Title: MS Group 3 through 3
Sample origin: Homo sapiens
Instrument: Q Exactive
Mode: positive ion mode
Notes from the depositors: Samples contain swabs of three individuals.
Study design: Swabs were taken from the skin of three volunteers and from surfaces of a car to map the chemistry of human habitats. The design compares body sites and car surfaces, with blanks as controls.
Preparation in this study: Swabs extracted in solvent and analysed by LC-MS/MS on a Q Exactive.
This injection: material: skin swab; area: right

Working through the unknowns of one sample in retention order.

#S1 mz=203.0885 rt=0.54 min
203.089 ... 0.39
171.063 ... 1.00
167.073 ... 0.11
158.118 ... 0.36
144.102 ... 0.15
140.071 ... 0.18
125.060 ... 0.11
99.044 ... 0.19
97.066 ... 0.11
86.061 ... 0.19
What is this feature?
Precursor loses CH4O to 171.063.

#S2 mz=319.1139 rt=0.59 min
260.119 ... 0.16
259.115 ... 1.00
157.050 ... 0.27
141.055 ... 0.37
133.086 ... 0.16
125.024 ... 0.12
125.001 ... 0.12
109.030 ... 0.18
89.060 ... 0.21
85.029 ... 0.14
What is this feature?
Fragments with one fitting formula: 125.024 C6H5O3+, 89.060 C4H9O2+, 85.029 C4H5O2+. Possible markers: 89.060 (polyethylene glycol unit).

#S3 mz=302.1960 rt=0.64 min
302.196 ... 0.88 "C15H28NO5+ precursor"
202.107 ... 0.19 "C9H16NO4+"
162.076 ... 0.05 "C6H12NO4+"
145.049 ... 0.04
128.107 ... 0.04
123.117 ... 0.27 "C9H15+"
103.095 ... 0.06
102.092 ... 1.00 "C5H12NO+"
84.081 ... 0.03
81.070 ... 0.06 "C6H9+"
Which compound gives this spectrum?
[M+H]+ of C15H27NO5; a weak lead is CC1(C)CC(OC(=O)CCC(=O)O)CC(C)(C)N1CCO or something close to it. (p = 0.51).
Chance of each structure for C15H27NO5 [M+H]+: CC1(C)CC(O)CC(C)(C)N1CCOC(=O)CCC(=O)O: 0.30; CC1(C)CC(OC(=O)CCC(=O)O)CC(C)(C)N1CCO: 0.30; none of these: 0.40

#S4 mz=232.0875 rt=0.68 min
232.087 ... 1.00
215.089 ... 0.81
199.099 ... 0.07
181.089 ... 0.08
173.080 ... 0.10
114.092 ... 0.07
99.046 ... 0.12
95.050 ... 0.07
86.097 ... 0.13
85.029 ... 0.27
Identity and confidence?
No annotation.

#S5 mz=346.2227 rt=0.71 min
346.222 ... 0.59 "C17H32NO6+ precursor"
169.052 ... 0.03
145.051 ... 0.05
140.070 ... 0.04
128.109 ... 0.04
123.117 ... 0.20 "C9H15+"
103.096 ... 0.08
102.092 ... 1.00 "C5H12NO+"
86.098 ... 0.03
81.071 ... 0.06 "C6H9+"
Annotation?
Tentative composition C17H32NO6+. The call may need more than this one scan. (p = 0.78).
Chance of each structure for C17H31NO6 [M+H]+: CC1(C)CC(O)CC(C)(C)N1CCOC(=O)CCC(=O)OCCO (in silico): 0.12; COC(=O)CC(OCCN1C(C)(C)CC(O)CC1(C)C)C(=O)OC: 0.04; none of these: 0.84

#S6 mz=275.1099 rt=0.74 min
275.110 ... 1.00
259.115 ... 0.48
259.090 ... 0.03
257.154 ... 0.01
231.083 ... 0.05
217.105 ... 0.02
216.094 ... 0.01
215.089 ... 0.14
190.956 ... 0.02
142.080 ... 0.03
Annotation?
C10H20NaO7+; most likely C10H20O7 as [M+Na]+. No structure assigned.

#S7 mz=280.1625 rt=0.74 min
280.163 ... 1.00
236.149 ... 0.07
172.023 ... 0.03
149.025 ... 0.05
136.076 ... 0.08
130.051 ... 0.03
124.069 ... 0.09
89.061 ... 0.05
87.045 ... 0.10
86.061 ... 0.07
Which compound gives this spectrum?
Fragments with one fitting formula: 87.045 C4H7O2+.

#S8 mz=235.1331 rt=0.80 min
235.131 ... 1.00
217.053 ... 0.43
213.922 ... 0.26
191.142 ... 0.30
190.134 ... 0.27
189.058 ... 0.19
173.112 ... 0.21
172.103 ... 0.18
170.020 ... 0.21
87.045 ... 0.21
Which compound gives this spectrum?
Fragments with one fitting formula: 87.045 C4H7O2+.

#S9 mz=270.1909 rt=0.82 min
253.128 ... 0.31
235.117 ... 0.16
227.175 ... 1.00
209.166 ... 0.16
207.123 ... 0.27 "C9H19O5+ loss of C2H9NO"
175.097 ... 0.52 "C8H15O4+ loss of C3H13NO2"
133.088 ... 0.38
103.039 ... 0.68 "C4H7O3+"
89.060 ... 0.38 "C4H9O2+"
87.045 ... 0.51 "C4H7O2+"
What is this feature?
Tentative composition C11H28NO6+. (p = 0.59)

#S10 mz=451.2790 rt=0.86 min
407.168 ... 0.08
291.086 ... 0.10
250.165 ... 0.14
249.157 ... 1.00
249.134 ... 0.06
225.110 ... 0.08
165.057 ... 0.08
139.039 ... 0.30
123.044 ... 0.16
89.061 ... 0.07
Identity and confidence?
Fragments with one fitting formula: 139.039 C7H7O3+, 123.044 C7H7O2+.

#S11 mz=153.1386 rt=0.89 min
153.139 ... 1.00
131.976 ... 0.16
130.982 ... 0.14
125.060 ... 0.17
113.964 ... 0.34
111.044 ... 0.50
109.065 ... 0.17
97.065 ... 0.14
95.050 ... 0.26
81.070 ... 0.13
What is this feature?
Tentative composition C9H17N2+. The call may need more than this one scan. Some main peaks are unassigned, so the spectrum may be mixed.

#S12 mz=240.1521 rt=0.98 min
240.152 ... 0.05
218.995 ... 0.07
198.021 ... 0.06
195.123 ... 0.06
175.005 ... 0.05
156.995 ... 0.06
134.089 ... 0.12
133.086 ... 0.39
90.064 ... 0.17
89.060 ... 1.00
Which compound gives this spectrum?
[M+H]+ of C10H22O6, probably pentaethylene glycol, OCCOCCOCCOCCOCCO. Class: Organooxygen compounds. What was isolated is the M+1 isotope of that ion. (p = 0.83)

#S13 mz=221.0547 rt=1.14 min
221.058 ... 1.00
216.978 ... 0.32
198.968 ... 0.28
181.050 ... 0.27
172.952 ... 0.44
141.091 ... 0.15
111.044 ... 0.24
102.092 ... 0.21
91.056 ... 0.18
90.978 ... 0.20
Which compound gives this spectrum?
Fragments with one fitting formula: 111.044 C6H7O2+.

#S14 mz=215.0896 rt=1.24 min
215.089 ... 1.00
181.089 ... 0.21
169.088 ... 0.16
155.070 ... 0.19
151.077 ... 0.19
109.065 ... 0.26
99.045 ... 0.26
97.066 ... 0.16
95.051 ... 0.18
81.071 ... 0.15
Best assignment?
Tentative composition C8H16NaO5+. The call may need more than this one scan.

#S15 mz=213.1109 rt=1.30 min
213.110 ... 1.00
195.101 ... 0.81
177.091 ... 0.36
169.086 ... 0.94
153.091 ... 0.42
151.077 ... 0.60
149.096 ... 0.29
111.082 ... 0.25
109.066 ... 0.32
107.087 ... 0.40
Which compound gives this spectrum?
Precursor loses H2O to 195.101, 2 H2O to 177.091, C2H4O2 to 153.091, CH2O2 + H2O to 149.096. Fragments with one fitting formula: 149.096 C10H13O+.

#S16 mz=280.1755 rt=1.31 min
280.175 ... 0.59 "C12H26NO6+ precursor"
263.093 ... 0.06
263.069 ... 0.14
200.921 ... 0.07
149.026 ... 0.22
133.087 ... 0.08
89.060 ... 0.27 "C4H9O2+"
88.041 ... 0.26
87.045 ... 0.75 "C4H7O2+"
86.061 ... 1.00 "C4H8NO+"
What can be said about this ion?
Tentative composition C12H26NO6+. This ion alone may not settle the call. (p = 0.82)

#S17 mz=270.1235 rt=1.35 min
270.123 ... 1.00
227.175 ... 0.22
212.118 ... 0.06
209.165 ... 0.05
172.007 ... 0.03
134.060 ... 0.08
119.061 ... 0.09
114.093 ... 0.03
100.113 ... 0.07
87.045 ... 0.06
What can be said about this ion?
Fragments with one fitting formula: 119.061 C7H7N2+, 100.113 C6H14N+, 87.045 C4H7O2+.

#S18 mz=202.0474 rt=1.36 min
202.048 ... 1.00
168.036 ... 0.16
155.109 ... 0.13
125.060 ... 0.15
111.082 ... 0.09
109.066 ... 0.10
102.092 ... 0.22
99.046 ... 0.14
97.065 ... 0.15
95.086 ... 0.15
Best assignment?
Fragments with one fitting formula: 125.060 C7H9O2+.

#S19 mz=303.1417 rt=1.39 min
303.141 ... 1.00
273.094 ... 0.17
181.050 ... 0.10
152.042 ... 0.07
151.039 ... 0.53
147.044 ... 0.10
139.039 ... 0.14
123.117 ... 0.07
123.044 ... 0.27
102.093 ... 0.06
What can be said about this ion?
Fragments with one fitting formula: 123.117 C9H15+, 123.044 C7H7O2+.

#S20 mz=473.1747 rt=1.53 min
473.175 ... 1.00 "C16H35NaO12P+ precursor"
411.146 ... 0.10
393.210 ... 0.26 "C16H34NaO9+ loss of HPO3"
367.119 ... 0.13
349.183 ... 0.35 "C14H30NaO8+"
323.087 ... 0.20 "C10H21NaO8P+"
305.157 ... 0.19 "C12H26NaO7+"
261.131 ... 0.26 "C10H22NaO6+"
217.108 ... 0.12 "C10H17O5+"
140.069 ... 0.14
Best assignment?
C16H35NaO12P+; most likely C16H35O12P as [M+Na]+. No structure assigned. (p = 0.80).
Chance of each structure for C16H35O12P [M+Na]+: O=P(O)(O)OCCOCCOCCOCCOCCOCCOCCOCCO (in silico): 0.14; none of these: 0.86

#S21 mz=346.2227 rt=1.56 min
346.222 ... 1.00 "C17H32NO6+ precursor"
146.120 ... 0.33
145.051 ... 0.20 "C9H7NO+•"
123.117 ... 0.17 "C9H15+"
123.046 ... 0.04
103.096 ... 0.06
102.092 ... 0.68 "C5H12NO+"
87.045 ... 0.05
84.082 ... 0.05
81.071 ... 0.05
What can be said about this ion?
Tentative composition C17H32NO6+. The call may need more than this one scan. (p = 0.79).
Chance of each structure for C17H31NO6 [M+H]+: CC1(C)CC(O)CC(C)(C)N1CCOC(=O)CCC(=O)OCCO (in silico): 0.12; COC(=O)CC(OCCN1C(C)(C)CC(O)CC1(C)C)C(=O)OC: 0.04; none of these: 0.84

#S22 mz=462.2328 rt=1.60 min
266.146 ... 0.22
265.143 ... 1.00 "C15H21O4+"
247.133 ... 0.41 "C15H19O3+"
229.126 ... 0.10
217.125 ... 0.08
203.107 ... 0.13 "C13H15O2+"
201.130 ... 0.10
175.078 ... 0.11
165.093 ... 0.09
135.082 ... 0.10
Annotation?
C21H36NO10+; most likely C21H32O10 as [M+NH4]+. No structure assigned. Class: Prenol lipids. A better scan would help confirm this. (p = 0.90).
Chance of each structure for C21H32O10 [M+NH4]+: dihydrophaseic acid 4-O-glucoside, CC(C=CC1(O)C2(C)COC1(C)CC(OC1OC(CO)C(O)C(O)C1O)C2)=CC(=O)O: 0.40; CC1C2(OC3OC(CO)C(O)C(O)C3O)CC34CC(=O)OC3(CC(O)C4C)C1(C)CO2: 0.10; none of these: 0.50

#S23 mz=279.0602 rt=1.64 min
279.060 ... 1.00 "C8H17NaO7P+ precursor"
216.979 ... 0.16
203.045 ... 0.13 "C6H13NaO4P+ loss of C2H4O3"
198.968 ... 0.19
178.972 ... 0.51 "C2H5NaO6P+"
149.025 ... 0.17
146.982 ... 0.47 "C2H5NaO4P+"
141.091 ... 0.08 "C8H13O2+"
99.045 ... 0.07
87.045 ... 0.08 "C4H7O2+"
Annotation?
C8H17NaO7P+; most likely C8H17O7P as [M+Na]+. No structure assigned. (p = 0.77).
Chance of each structure for C8H17O7P [M+Na]+: CCCCOCCOP(=O)(O)OCC(=O)O (in silico): 0.10; none of these: 0.90

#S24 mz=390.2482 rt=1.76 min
213.112 ... 0.10 "C11H17O4+"
195.101 ... 0.04
167.070 ... 0.07 "C9H11O3+"
167.034 ... 0.12 "C8H7O4+"
163.075 ... 0.03
161.060 ... 0.06 "C10H9O2+"
150.027 ... 0.05
149.023 ... 1.00 "C8H5O3+"
123.117 ... 0.07 "C9H15+"
102.092 ... 0.40 "C5H12NO+"
What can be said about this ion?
C19H36NO7+; most likely C19H35NO7 as [M+H]+. No structure assigned. (p = 0.78).
Chance of each structure for C19H35NO7 [M+H]+: CC1(C)CC(OC(=O)CCC(=O)OCCOCCO)CC(C)(C)N1CCO (in silico): 0.13; none of these: 0.87

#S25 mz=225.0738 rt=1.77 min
225.074 ... 1.00 "C9H14NaO5+ precursor"
207.141 ... 0.36
183.031 ... 0.18
167.070 ... 0.35 "C9H11O3+ loss of H3NaO2"
149.096 ... 0.25
123.081 ... 0.19 "C8H11O+"
111.081 ... 0.30 "C7H11O+"
109.065 ... 0.16 "C7H9O+"
107.086 ... 0.18 "C8H11+"
99.045 ... 0.24 "C5H7O2+"
Which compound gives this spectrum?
C9H14NaO5+; most likely C9H14O5 as [M+Na]+. No structure assigned. (p = 0.73)

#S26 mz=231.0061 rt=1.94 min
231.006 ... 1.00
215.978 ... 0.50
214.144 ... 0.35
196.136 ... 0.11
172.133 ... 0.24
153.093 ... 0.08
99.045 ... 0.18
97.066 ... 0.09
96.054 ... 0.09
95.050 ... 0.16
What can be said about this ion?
Fragments with one fitting formula: 99.045 C5H7O2+, 95.050 C6H7O+.

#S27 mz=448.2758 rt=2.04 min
395.228 ... 0.05 "C18H35O9+ loss of 2 H2O + NH3"
219.123 ... 0.07 "C10H19O5+"
213.115 ... 0.07
175.099 ... 0.06
167.073 ... 0.07
133.086 ... 0.13
131.070 ... 0.17 "C6H11O3+"
113.060 ... 0.15 "C6H9O2+"
89.060 ... 0.22 "C4H9O2+"
87.045 ... 1.00 "C4H7O2+"
What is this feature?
Tentative composition C18H42NO11+. (p = 0.66)

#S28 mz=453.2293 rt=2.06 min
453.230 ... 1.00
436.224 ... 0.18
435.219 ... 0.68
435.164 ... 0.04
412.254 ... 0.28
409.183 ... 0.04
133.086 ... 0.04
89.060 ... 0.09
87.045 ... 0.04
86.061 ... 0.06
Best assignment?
Precursor loses H2O to 435.219. Fragments with one fitting formula: 89.060 C4H9O2+, 86.061 C4H8NO+.

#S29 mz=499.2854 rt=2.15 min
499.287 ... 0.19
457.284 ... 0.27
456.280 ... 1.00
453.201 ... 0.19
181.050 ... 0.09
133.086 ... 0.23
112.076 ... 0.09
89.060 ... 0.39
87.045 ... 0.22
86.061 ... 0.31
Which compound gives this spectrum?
Precursor loses HNCO to 456.280. Fragments with one fitting formula: 112.076 C6H10NO+, 89.060 C4H9O2+, 87.045 C4H7O2+, 86.061 C4H8NO+. Possible markers: 89.060 (polyethylene glycol unit).

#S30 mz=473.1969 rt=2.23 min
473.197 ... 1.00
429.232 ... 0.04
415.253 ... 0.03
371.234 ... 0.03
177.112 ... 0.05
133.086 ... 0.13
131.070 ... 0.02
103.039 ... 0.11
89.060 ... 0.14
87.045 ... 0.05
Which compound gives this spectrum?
Fragments with one fitting formula: 131.070 C6H11O3+, 103.039 C4H7O3+, 89.060 C4H9O2+, 87.045 C4H7O2+. Possible markers: 89.060 (polyethylene glycol unit).

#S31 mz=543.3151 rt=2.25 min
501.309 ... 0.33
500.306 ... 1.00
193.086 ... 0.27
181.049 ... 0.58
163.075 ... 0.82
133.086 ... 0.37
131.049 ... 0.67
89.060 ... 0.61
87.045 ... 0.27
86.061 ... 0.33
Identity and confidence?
Fragments with one fitting formula: 89.060 C4H9O2+, 87.045 C4H7O2+, 86.061 C4H8NO+. Possible markers: 89.060 (polyethylene glycol unit).

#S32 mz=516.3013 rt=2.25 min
499.275 ... 0.34 "C22H43O12+ loss of NH3"
181.052 ... 0.11 "C12H7NO+•"
177.112 ... 0.18 "C8H17O4+"
155.070 ... 0.23 "C8H11O3+"
133.086 ... 0.63
111.045 ... 0.17 "C6H7O2+"
103.039 ... 0.24 "C4H7O3+"
99.045 ... 0.27 "C5H7O2+"
89.060 ... 1.00 "C4H9O2+"
87.045 ... 0.52 "C4H7O2+"
Identity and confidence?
Tentative composition C22H46NO12+. (p = 0.69).
Chance of each structure for C22H42O12 [M+NH4]+: OCCOCCOCCOCCOC1COC2C(OCCOCCOCCOCCO)COC12: 0.28; O=C(CCCCC(=O)OCCOCCOCCOCCO)OCCOCCOCCOCCO: 0.06; OCCOCCOCCOCCOCCOC1COC2C(OCCOCCOCCO)COC12 (in silico): 0.03; none of these: 0.63

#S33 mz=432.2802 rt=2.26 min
415.253 ... 0.24 "C18H39O10+ loss of NH3"
303.086 ... 0.39
145.050 ... 0.41 "C6H9O4+"
133.086 ... 0.68
133.050 ... 0.78 "C5H9O4+"
115.039 ... 0.88 "C5H7O3+"
97.029 ... 0.57 "C5H5O2+"
89.060 ... 1.00 "C4H9O2+"
87.045 ... 0.49 "C4H7O2+"
85.029 ... 0.50 "C4H5O2+"
What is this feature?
[M+NH4]+ of C18H38O10; best candidate, uncertain: Nonaethylene glycol, OCCOCCOCCOCCOCCOCCOCCOCCOCCO. (p = 0.69).
Chance of each structure for C18H38O10 [M+NH4]+: Nonaethylene glycol, OCCOCCOCCOCCOCCOCCOCCOCCOCCO: 0.69; none of these: 0.31

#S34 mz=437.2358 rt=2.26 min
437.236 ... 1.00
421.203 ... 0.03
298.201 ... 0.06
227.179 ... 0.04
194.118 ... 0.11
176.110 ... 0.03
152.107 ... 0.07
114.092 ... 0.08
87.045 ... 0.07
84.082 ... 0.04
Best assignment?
Fragments with one fitting formula: 114.092 C6H12NO+, 87.045 C4H7O2+.
